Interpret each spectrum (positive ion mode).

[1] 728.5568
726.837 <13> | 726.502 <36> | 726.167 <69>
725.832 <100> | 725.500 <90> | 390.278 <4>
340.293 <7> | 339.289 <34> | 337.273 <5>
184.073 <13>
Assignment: Ion formula probably C41H79NO7P+. Much of the strong signal is not assigned to this ion. It comes off at 9.8 min.

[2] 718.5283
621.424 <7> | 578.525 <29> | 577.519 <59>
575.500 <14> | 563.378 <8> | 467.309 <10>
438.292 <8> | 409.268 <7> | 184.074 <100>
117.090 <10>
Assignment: Ion formula probably C39H75NO8P+. What was isolated is the M+2 isotope of that ion. It comes off at 8.9 min.

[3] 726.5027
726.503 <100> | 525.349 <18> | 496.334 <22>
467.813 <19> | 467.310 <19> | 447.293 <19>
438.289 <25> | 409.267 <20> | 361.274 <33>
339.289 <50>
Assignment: Ion formula probably C40H73NO8P+. It comes off at 9.5 min.
Peaks: 339.289 = C21H39O3+; 361.274 = C23H37O3+; 467.310 = C23H48O7P+; 726.503 = C40H73NO8P+ precursor

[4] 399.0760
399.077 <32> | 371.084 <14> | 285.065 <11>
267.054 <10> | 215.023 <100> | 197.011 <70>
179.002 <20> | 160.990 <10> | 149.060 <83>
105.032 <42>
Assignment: Losses from the precursor: CO to 371.084. Candidate ion formulas, none certain: C18H15N4O5S+ (87% of fragment height). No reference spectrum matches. It comes off at 6.0 min.

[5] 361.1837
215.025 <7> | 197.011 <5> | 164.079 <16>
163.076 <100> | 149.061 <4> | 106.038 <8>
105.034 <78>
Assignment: [M+NH4]+ of C20H22O5; a weak lead is Di(propylene glycol) dibenzoate, CC(COCC(C)OC(=O)c1ccccc1)OC(=O)c1ccccc1 or something close to it. What was isolated is the M+1 isotope of that ion. It comes off at 4.5 min.

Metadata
MS platform: maXis
This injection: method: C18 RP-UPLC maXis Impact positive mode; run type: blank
